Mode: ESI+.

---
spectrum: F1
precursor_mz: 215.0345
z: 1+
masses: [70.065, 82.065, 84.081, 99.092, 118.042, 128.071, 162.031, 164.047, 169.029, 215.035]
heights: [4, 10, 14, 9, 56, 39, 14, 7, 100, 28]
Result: Ion C6H13Cl2N2O2+, likely [M+H]+ of C6H12Cl2N2O2; structure open. Likely class: Carboxylic acids and derivatives. Retention 8.7 min.
Peaks: 70.065 C4H8N+ loss of C2H5Cl2NO2; 82.065 C5H8N+ loss of CH5Cl2NO2; 84.081 C5H10N+ loss of CH3Cl2NO2; 99.092 C5H11N2+ loss of CH2Cl2O2; 118.042 C5H9ClN+ loss of CH4ClNO2; 164.047 C6H11ClNO2+ loss of H2ClN; 169.029 C5H11Cl2N2+ loss of CH2O2; 215.035 C6H13Cl2N2O2+ (precursor)
Candidates for C6H12Cl2N2O2 [M+H]+, with the chance of each: 53% 2,6-bis(chloroamino)hexanoic acid, O=C(O)C(CCCCNCl)NCl; 16% 2-amino-6-(dichloroamino)hexanoic acid, NC(CCCCN(Cl)Cl)C(=O)O; 31% something else

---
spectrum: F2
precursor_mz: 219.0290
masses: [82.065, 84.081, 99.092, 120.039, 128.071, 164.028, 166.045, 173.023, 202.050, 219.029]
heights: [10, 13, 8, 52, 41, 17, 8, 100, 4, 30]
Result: Best ion formula, uncertain: C9H9ClN2NaO+. Another ion of the same compound would help confirm this. Retention 8.7 min.

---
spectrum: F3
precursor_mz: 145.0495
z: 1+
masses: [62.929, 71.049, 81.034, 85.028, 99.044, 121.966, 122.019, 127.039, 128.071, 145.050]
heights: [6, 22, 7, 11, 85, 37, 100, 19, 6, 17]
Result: Composition C6H9O4+; not identified further. Retention 8.7 min.
Peaks: 71.049 C4H7O+ loss of C2H2O3; 81.034 C5H5O+ loss of CH2O2 + H2O; 85.028 C4H5O2+ loss of C2H4O2; 99.044 C5H7O2+ loss of CH2O2; 127.039 C6H7O3+ loss of H2O; 145.050 C6H9O4+ (precursor)

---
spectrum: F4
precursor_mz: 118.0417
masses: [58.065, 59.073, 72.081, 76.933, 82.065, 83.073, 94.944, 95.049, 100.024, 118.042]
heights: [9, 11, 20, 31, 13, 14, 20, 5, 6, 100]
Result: Composition C5H9ClN+; not identified further. Possibly formed in the source. Retention 8.7 min.

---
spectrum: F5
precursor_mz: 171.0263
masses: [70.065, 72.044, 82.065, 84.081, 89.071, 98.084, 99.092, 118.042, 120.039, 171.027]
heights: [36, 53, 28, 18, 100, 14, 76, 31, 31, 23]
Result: Composition C5H11Cl2N2+; not identified further. What was isolated is the M+2 isotope of that ion. Retention 8.7 min.

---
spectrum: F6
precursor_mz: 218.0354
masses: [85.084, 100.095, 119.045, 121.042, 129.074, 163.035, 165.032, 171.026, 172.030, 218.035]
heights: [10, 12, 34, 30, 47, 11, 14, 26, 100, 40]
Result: Losses from the precursor: CH2O2 to 172.030. Retention 8.7 min.

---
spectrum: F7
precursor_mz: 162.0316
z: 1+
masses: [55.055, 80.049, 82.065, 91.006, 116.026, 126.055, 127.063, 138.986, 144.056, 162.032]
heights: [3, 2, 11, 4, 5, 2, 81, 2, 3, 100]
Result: Best ion formula, uncertain: C6H9ClNO2+. Possibly formed in the source. Retention 8.7 min.
Peaks: 82.065 C5H8N+ loss of CHClO2; 116.026 C5H7ClN+ loss of CH2O2; 162.032 C6H9ClNO2+ (precursor)

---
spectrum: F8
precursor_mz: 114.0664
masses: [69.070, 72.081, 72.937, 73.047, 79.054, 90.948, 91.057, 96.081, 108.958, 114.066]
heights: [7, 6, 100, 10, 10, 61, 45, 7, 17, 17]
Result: Best ion formula, uncertain: C4H8N3O+. This scan alone may not settle the call. Much of the strong signal is not assigned to this ion. Retention 8.7 min.

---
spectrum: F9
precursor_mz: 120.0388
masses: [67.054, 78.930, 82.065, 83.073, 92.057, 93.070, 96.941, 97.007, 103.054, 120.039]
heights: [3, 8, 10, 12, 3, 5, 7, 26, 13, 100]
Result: No annotation. Retention 8.7 min.

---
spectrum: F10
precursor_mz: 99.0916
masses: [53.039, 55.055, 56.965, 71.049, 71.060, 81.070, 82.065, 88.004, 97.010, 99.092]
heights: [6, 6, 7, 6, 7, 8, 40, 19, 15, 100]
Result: Ion C5H11N2+, likely [M+H]+ of C5H10N2; structure open. Retention 8.7 min.

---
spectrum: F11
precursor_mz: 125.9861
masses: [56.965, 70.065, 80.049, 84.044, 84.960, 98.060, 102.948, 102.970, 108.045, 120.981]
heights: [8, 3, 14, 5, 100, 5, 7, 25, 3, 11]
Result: Reads as calcium adduct ion (CaC3H4NO2+). Retention 8.7 min.

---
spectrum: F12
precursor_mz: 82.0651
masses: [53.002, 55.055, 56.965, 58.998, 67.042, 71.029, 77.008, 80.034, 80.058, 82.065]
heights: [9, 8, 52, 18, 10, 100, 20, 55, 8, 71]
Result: Composition C5H8N+; not identified further. Another ion of the same compound would help confirm this. Much of the strong signal is not assigned to this ion. Retention 8.7 min.

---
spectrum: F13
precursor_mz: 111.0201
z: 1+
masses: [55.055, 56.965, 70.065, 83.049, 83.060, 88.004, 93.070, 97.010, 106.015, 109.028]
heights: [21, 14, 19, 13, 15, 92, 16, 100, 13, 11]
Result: Not annotated. Retention 8.7 min.

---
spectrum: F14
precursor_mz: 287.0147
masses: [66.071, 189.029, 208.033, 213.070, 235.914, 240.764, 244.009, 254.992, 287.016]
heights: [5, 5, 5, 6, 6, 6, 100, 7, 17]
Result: Losses from the precursor: HNCO to 244.009. Tentative formulas, best first: C9H7N2O9+ 0.21. Retention 8.7 min.

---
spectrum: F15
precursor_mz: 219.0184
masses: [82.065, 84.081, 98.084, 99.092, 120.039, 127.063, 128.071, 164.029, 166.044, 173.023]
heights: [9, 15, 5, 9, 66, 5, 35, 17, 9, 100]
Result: By mass alone: 82.065 C5H8N+. Retention 8.7 min.

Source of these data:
Species: Homo sapiens
This injection: method: LC-MS/MS positive, data-dependent MS2 setting IE1; material: plasma
Project: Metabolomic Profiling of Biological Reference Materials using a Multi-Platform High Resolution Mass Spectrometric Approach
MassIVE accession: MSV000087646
